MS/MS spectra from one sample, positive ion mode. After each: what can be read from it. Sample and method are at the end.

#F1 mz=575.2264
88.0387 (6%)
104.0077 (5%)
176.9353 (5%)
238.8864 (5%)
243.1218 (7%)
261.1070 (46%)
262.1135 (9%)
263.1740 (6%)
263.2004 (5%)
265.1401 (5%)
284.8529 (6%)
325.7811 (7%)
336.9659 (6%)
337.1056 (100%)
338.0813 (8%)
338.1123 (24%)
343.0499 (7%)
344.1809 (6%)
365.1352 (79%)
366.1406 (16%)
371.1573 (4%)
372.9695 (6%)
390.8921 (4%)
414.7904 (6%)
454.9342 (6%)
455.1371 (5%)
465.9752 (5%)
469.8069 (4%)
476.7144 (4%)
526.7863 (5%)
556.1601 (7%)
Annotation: Best ion formula, uncertain: C31H36NaO9+. A better scan would help confirm this. Elutes at 799 s.
Peaks:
243.1218 = C12H19O5+
263.2004 = C17H27O2+
265.1401 = C13H22NaO4+
337.1056 = C20H17O5+
365.1352 = C20H22NaO5+

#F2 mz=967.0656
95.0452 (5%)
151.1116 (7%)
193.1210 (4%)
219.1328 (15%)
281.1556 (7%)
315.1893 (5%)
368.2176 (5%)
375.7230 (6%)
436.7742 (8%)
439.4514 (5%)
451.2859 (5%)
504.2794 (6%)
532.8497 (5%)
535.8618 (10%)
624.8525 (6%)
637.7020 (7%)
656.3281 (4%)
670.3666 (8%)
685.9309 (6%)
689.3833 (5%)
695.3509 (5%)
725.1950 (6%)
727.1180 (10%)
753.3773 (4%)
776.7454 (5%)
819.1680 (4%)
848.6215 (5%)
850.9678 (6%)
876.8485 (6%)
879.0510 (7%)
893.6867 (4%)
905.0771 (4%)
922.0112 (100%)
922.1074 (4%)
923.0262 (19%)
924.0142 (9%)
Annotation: Mass differences fit C2H7N to 922.0112. Low-mass fragments fit 151.1116 C10H15O+. Formula: undetermined. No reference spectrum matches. Elutes at 803 s.

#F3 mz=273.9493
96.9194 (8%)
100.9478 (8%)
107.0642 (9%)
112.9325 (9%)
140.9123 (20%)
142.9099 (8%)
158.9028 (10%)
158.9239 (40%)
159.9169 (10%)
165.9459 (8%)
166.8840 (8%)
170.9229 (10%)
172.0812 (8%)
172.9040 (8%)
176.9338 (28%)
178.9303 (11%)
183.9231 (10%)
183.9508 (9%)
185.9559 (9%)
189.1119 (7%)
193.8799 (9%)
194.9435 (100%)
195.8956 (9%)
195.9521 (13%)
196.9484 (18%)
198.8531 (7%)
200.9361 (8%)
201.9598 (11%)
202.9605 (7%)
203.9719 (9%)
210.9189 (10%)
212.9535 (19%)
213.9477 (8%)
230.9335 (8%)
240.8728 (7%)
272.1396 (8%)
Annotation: Reads as inorganic or metal-containing ion. Elutes at 807 s.

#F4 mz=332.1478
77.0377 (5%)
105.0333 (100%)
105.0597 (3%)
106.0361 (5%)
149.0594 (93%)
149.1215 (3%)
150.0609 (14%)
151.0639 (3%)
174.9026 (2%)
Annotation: C18H18O5, seen as [M+NH4]+; assigned to Diethylene glycol dibenzoate, O=C(OCCOCCOC(=O)c1ccccc1)c1ccccc1. Likely class: Benzene and substituted derivatives. A better scan would help confirm this. Elutes at 812 s.
Ranked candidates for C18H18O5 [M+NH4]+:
Diethylene glycol dibenzoate, O=C(OCCOCCOC(=O)c1ccccc1)c1ccccc1: 0.91
something else: 0.09
Peaks:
77.0377 = C6H5+ phenyl
105.0333 = C7H5O+ benzoyl
149.0594 = C9H9O2+

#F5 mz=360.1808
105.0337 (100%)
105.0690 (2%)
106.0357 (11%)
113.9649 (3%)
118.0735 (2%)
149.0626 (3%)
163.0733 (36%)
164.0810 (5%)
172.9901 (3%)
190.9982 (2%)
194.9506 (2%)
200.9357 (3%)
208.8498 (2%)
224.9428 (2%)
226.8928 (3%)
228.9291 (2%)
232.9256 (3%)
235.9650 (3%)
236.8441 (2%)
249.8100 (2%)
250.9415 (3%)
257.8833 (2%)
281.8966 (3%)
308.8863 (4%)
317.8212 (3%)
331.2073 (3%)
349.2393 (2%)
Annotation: Best ion formula, uncertain: C20H26NO5+. Elutes at 813 s.
Ranked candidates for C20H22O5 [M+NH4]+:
Di(propylene glycol) dibenzoate, CC(COCC(C)OC(=O)c1ccccc1)OC(=O)c1ccccc1: 0.29
2-(2-benzoyloxypropoxy)propyl benzoate, CC(COC(=O)c1ccccc1)OCC(C)OC(=O)c1ccccc1: 0.19
2-(1-benzoyloxypropan-2-yloxy)propyl benzoate, CC(COC(=O)c1ccccc1)OC(C)COC(=O)c1ccccc1: 0.06
3-(3-benzoyloxypropoxy)propyl benzoate, O=C(OCCCOCCCOC(=O)c1ccccc1)c1ccccc1: 0.04
something else: 0.42
Peaks:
105.0337 = C7H5O+

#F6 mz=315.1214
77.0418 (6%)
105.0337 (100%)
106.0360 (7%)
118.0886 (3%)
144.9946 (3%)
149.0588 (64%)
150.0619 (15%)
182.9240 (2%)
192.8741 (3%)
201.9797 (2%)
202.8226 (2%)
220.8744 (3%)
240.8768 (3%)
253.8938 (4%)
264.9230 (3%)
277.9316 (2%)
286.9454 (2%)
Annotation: Tentatively Diethylene glycol dibenzoate, O=C(OCCOCCOC(=O)c1ccccc1)c1ccccc1 (C18H18O5, [M+H]+). Likely class: Benzene and substituted derivatives. A better scan would help confirm this. Elutes at 818 s.
Ranked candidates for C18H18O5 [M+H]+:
Diethylene glycol dibenzoate, O=C(OCCOCCOC(=O)c1ccccc1)c1ccccc1: 0.68
something else: 0.32
Peaks:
105.0337 = C7H5O+
149.0588 = C9H9O2+

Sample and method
Organism: Homo sapiens
Acquired on: maXis
Study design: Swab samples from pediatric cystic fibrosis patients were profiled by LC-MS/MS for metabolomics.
Method: maXis LC-MS/MS
Clinical group: pediatric cystic fibrosis
Study: Pediatric CF samples
MassIVE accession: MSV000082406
